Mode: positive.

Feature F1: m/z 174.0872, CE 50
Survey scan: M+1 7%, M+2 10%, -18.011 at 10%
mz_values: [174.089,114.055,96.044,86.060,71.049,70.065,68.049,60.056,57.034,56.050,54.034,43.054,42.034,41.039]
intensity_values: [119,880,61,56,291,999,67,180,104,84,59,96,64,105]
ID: Tentatively 2-oxoarginine, N=C(N)NCCCC(=O)C(=O)O (C6H11N3O3, [M+H]+). Likely class: Carboxylic acids and derivatives. Estimated probability 0.67. It comes off at 8.1 min.
Ranked candidates for C6H11N3O3 [M+H]+: 2-oxoarginine, N=C(N)NCCCC(=O)C(=O)O 67%; other 33%
Annotated peaks: 41.039 = C3H5+; 42.034 = C2H4N+; 43.054 = C3H7+; 54.034 = C3H4N+; 56.050 = C3H6N+; 57.034 = C3H5O+; 68.049 = C4H6N+; 70.065 = C4H8N+; 71.049 = C4H7O+; 86.060 = C4H8NO+; 96.044 = C5H6NO+; 114.055 = C5H8NO2+; 174.089 = precursor

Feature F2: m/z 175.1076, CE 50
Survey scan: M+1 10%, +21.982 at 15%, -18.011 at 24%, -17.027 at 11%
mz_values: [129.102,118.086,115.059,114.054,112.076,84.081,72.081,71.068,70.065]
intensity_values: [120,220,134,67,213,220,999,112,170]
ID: Tentatively Gly-Val, CC(C)C(NC(=O)CN)C(=O)O or a related isomer (C7H14N2O3, [M+H]+). Likely class: Carboxylic acids and derivatives. Estimated probability 0.55. It comes off at 8.1 min.
Ranked candidates for C7H14N2O3 [M+H]+: Gly-Val, CC(C)C(NC(=O)CN)C(=O)O 55%; Glycylnorvaline, CCCC(NC(=O)CN)C(=O)O 4%; other 41%
Annotated peaks: 70.065 = C4H8N+; 72.081 = C4H10N+; 84.081 = C5H10N+; 112.076 = C6H10NO+; 114.054 = C5H8NO2+; 118.086 = C5H12NO2+; 129.102 = C6H13N2O+

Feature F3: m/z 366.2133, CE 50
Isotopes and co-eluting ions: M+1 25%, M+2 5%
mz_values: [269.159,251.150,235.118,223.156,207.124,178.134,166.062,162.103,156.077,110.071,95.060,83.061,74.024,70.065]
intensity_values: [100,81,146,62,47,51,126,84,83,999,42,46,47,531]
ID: Tentatively CCC(C)C(NC(=O)C(Cc1cnc[nH]1)NC(=O)C1CCCN1)C(=O)O or a related isomer (C17H27N5O4, [M+H]+). Likely class: Carboxylic acids and derivatives. Estimated probability 0.51. It comes off at 8.1 min.
Ranked candidates for C17H27N5O4 [M+H]+: CC(C)CC(NC(=O)C(Cc1cnc[nH]1)NC(=O)C1CCCN1)C(=O)O 29%; CCC(C)C(NC(=O)C(Cc1cnc[nH]1)NC(=O)C1CCCN1)C(=O)O 14%; other 57%
Annotated peaks: 70.065 = C4H8N+; 74.024 = C2H4NO2+; 83.061 = C4H7N2+; 95.060 = C5H7N2+; 110.071 = C5H8N3+; 156.077 = C6H10N3O2+; 162.103 = C9H12N3+; 166.062 = C9H10O3+•; 178.134 = C10H16N3+; 207.124 = C10H15N4O+; 235.118 = C11H15N4O2+; 251.150 = C12H19N4O2+

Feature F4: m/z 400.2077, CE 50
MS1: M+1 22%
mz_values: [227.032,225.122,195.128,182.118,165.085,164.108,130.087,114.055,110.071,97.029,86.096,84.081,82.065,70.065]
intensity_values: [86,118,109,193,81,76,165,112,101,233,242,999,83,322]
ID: Tentative composition C18H30N3O7+. Another ion of the same compound would help confirm this. Estimated probability 0.85. It comes off at 8.1 min.
Annotated peaks: 70.065 = C4H8N+; 82.065 = C5H8N+; 84.081 = C5H10N+; 86.096 = C5H12N+; 97.029 = C5H5O2+; 110.071 = C5H8N3+; 114.055 = C5H8NO2+; 130.087 = C6H12NO2+; 182.118 = C10H16NO2+

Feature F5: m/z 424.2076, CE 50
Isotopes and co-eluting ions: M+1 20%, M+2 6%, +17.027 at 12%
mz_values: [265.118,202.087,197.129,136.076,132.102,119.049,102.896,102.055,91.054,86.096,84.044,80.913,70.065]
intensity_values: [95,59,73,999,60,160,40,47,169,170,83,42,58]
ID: Tentatively Tyr-Ile-Glu, CCC(C)C(NC(=O)C(N)Cc1ccc(O)cc1)C(=O)NC(CCC(=O)O)C(=O)O or a related isomer (C20H29N3O7, [M+H]+). Likely class: Polypeptides. Estimated probability 0.52. It comes off at 8.1 min.
Ranked candidates for C20H29N3O7 [M+H]+: Tyr-Leu-Glu, CC(C)CC(NC(=O)C(N)Cc1ccc(O)cc1)C(=O)NC(CCC(=O)O)C(=O)O 30%; Tyr-Ile-Glu, CCC(C)C(NC(=O)C(N)Cc1ccc(O)cc1)C(=O)NC(CCC(=O)O)C(=O)O 5%; Tyr-Glu-Leu, CC(C)CC(NC(=O)C(CCC(=O)O)NC(=O)C(N)Cc1ccc(O)cc1)C(=O)O 3%; other 62%
Annotated peaks: 70.065 = C4H8N+; 84.044 = C4H6NO+; 86.096 = C5H12N+; 91.054 = C7H7+; 102.055 = C4H8NO2+; 119.049 = C8H7O+; 132.102 = C6H14NO2+; 136.076 = C8H10NO+; 197.129 = C10H17N2O2+; 265.118 = C13H17N2O4+

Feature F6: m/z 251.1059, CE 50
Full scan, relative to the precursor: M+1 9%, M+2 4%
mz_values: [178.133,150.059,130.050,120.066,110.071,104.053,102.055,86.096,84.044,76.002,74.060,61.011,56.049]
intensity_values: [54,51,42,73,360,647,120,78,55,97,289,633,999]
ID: Likely Thr-Met, CSCCC(NC(=O)C(N)C(C)O)C(=O)O or a close isomer (C9H18N2O4S, [M+H]+). Estimated probability 0.73. It comes off at 8.2 min.
Ranked candidates for C9H18N2O4S [M+H]+: Thr-Met, CSCCC(NC(=O)C(N)C(C)O)C(=O)O 73%; other 27%
Annotated peaks: 56.049 = C3H6N+; 61.011 = C2H5S+; 74.060 = C3H8NO+; 84.044 = C4H6NO+; 86.096 = C5H12N+; 102.055 = C4H8NO2+; 104.053 = C4H10NS+; 120.066 = C4H10NO3+; 130.050 = C5H8NO3+; 150.059 = C5H12NO2S+

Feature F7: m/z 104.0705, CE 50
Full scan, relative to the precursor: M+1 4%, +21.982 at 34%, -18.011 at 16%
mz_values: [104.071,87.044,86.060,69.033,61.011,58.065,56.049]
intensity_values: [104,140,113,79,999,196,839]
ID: C4H10NO2+; most likely C4H9NO2 as [M+H]+. No structure assigned. Estimated probability 0.86. It comes off at 8.2 min.
Ranked candidates for C4H9NO2 [M+H]+: (3-aminooxetan-3-yl)methanol, NC1(CO)COC1 11%; other 89%
Annotated peaks: 56.049 = C3H6N+; 58.065 = C3H8N+; 69.033 = C4H5O+; 86.060 = C4H8NO+; 87.044 = C4H7O2+; 104.071 = precursor

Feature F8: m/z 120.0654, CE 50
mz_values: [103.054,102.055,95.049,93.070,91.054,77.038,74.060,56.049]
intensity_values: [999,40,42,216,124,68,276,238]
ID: The ion is C4H10NO3+. The spectrum may be mixed. It comes off at 8.2 min.

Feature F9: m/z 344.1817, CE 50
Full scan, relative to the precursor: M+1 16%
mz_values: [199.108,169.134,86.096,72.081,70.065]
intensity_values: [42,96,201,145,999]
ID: Likely Pro-Val-Glu, CC(C)C(NC(=O)C1CCCN1)C(=O)NC(CCC(=O)O)C(=O)O or a close isomer (C15H25N3O6, [M+H]+). Estimated probability 0.72. It comes off at 8.2 min.
Ranked candidates for C15H25N3O6 [M+H]+: Pro-Val-Glu, CC(C)C(NC(=O)C1CCCN1)C(=O)NC(CCC(=O)O)C(=O)O 72%; other 28%
Annotated peaks: 70.065 = C4H8N+; 72.081 = C4H10N+; 86.096 = C5H12N+; 169.134 = C9H17N2O+; 199.108 = C9H15N2O3+

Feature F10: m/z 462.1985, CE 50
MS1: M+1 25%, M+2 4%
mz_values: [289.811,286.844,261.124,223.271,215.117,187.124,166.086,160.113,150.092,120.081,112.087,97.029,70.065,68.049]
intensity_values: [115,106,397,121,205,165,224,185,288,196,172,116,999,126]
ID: By mass alone: 166.086 C9H12NO2+, 120.081 C8H10N+, 112.087 C5H10N3+, 97.029 C5H5O2+, 70.065 C4H8N+, 68.049 C4H6N+. Possible markers: 120.081 (phenylalanine immonium), 70.065 (proline immonium). It comes off at 8.2 min.

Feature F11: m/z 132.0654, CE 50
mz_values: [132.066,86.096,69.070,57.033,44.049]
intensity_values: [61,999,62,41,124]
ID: The ion is C5H10NO3+. Much of the strong signal is not assigned to this ion. The spectrum may be mixed. It comes off at 8.2 min.

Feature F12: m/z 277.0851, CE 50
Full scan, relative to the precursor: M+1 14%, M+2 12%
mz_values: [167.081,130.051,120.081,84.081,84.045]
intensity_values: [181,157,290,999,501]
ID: The ion is C10H17N2O5S+. Likely class: Carboxylic acids and derivatives. A better scan would help confirm this. Estimated probability 0.95. It comes off at 8.2 min.
Annotated peaks: 84.045 = C4H6NO+; 84.081 = C5H10N+; 120.081 = C8H10N+; 130.051 = C5H8NO3+; 167.081 = C8H11N2O2+

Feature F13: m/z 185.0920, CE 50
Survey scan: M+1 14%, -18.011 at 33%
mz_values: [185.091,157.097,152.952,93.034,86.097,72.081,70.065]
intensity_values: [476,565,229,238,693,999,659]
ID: C8H13N2O3+; most likely C8H12N2O3 as [M+H]+. No structure assigned. Estimated probability 0.73. It comes off at 8.2 min.
Annotated peaks: 70.065 = C4H8N+; 72.081 = C4H10N+; 86.097 = C5H12N+; 93.034 = C6H5O+; 157.097 = C7H13N2O2+; 185.091 = precursor

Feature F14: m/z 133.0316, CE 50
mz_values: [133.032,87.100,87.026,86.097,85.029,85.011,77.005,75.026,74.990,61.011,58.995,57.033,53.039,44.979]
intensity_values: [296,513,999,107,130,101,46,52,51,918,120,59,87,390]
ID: Mass differences fit CH2O2 to 87.026. By mass alone: 85.029 C4H5O2+, 57.033 C3H5O+, 53.039 C4H5+. The spectrum may be mixed. It comes off at 8.2 min.

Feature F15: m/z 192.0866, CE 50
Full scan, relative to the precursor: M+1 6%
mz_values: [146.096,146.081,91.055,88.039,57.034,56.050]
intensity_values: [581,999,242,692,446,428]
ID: C7H14NO5+; most likely C7H13NO5 as [M+H]+. No structure assigned. Estimated probability 0.88. It comes off at 8.2 min.
Ranked candidates for C7H13NO5 [M+H]+: CC(NC(C(=O)O)C(C)O)C(=O)O 15%; CC(CO)NC(CC(=O)O)C(=O)O 8%; other 77%
Annotated peaks: 56.050 = C3H6N+; 57.034 = C3H5O+; 88.039 = C3H6NO2+; 146.081 = C6H12NO3+

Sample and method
Organism: Escherichia coli
MS platform: Thermo Orbitrap Exploris 240
Material: culture supernatant
Dose: 4x MIC
Time: 2 h
Strain: clinical isolate
Dataset: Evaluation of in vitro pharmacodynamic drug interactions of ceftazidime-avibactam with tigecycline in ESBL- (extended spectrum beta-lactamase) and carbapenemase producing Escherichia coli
